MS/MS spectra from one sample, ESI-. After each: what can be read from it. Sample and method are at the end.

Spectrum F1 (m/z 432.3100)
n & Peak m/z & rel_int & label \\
1 & 432.310 & 100 & C26H42NO4- precursor \\
2 & 74.023 & 45 & C2H4NO2- glycinate \\
3 & 388.321 & 4 &  \\
What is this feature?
[M-H]- of C26H43NO4, probably Glycolithocholic acid, CC(CCC(=O)NCC(=O)O)C1CCC2C3CCC4CC(O)CCC4(C)C3CCC12C. Retention time: 2.1 min. Energy setting: 30.
Possible structures for C26H43NO4 [M-H]- (probability): Glycolithocholic acid, CC(CCC(=O)NCC(=O)O)C1CCC2C3CCC4CC(O)CCC4(C)C3CCC12C: 74%; not listed: 26%

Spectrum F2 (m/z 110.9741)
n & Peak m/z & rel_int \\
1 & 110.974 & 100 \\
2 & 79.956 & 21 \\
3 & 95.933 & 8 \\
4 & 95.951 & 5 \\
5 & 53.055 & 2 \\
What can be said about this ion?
Reads as inorganic or metal-containing ion. Retention time: 2.2 min. Energy setting: 30.

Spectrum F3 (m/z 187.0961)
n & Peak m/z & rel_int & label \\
1 & 187.096 & 100 & C9H15O4- precursor \\
2 & 95.085 & 38 & C7H11- (C2H4O4 lost) \\
3 & 169.085 & 34 & C9H13O3- (H2O lost) \\
4 & 99.924 & 26 &  \\
5 & 143.070 & 10 & C7H11O3- (C2H4O lost) \\
6 & 125.096 & 7 & C8H13O- (CH2O3 lost) \\
7 & 59.012 & 6 &  \\
8 & 175.943 & 5 &  \\
9 & 115.919 & 5 &  \\
10 & 138.118 & 5 &  \\
Which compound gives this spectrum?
Best ion formula, uncertain: C9H15O4-. The call may need more than this one scan. Retention time: 2.2 min. Energy setting: 30.
Possible structures for C9H16O4 [M-H]- (probability): Azelaic acid, O=C(O)CCCCCCCC(=O)O: 34%; 3-ethylheptanedioic acid, CCC(CCCC(=O)O)CC(=O)O: 4%; 3,4-dimethylheptanedioic acid, CC(CCC(=O)O)C(C)CC(=O)O: 3%; not listed: 59%

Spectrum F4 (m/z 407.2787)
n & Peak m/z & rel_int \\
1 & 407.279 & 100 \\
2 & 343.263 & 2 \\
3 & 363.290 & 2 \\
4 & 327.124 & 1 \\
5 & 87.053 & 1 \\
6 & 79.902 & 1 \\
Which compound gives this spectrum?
Ion formula C24H39O5-; adduct and structure open. Retention time: 2.2 min. Energy setting: 30.

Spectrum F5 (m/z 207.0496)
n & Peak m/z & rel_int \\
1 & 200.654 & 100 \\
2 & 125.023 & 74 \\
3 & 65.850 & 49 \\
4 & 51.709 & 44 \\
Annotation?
Ion formula C7H11O7-; adduct and structure open. A better scan would help confirm this. Retention time: 2.2 min. Energy setting: 30.

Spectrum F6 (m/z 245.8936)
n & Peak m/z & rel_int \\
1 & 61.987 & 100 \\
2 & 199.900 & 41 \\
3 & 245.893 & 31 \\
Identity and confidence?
Best ion formula, uncertain: C7H2BrClNO2-. A better scan would help confirm this. Some main peaks are unassigned, so the spectrum may be mixed. Retention time: 2.2 min. Energy setting: 30.

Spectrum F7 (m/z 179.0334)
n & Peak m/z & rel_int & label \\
1 & 135.043 & 100 & C8H7O2- (CO2 lost) \\
2 & 179.033 & 32 & C9H7O4- precursor \\
Annotation?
Likely formula C9H8O4 ([M-H]-, ion C9H7O4-). A better scan would help confirm this. Retention time: 2.3 min. Energy setting: 30.
Possible structures for C9H8O4 [M-H]- (probability): Caffeic acid, O=C(O)C=Cc1ccc(O)c(O)c1: 28%; COC(=O)c1ccc(C(=O)O)cc1: 5%; 2,3-Dihydroxycinnamic acid, O=C(O)C=Cc1cccc(O)c1O: 5%; not listed: 62%

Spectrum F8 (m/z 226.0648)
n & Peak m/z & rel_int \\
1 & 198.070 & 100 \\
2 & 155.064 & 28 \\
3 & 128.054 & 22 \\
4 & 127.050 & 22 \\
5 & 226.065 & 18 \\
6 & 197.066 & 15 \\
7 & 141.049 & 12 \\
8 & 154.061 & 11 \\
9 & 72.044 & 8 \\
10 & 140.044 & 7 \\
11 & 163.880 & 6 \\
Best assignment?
Best ion formula, uncertain: C8H9N4O4-. What was isolated is the M+1 isotope of that ion. Retention time: 2.3 min. Energy setting: 30.

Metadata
Sample origin: Homo sapiens
Instrument: Thermo Q Exactive Plus Orbitrap
Sample metadata: material: jejunum lumen supernatant; time: time point 10; method: HILIC, negative mode; factor: Time point 10
Dataset: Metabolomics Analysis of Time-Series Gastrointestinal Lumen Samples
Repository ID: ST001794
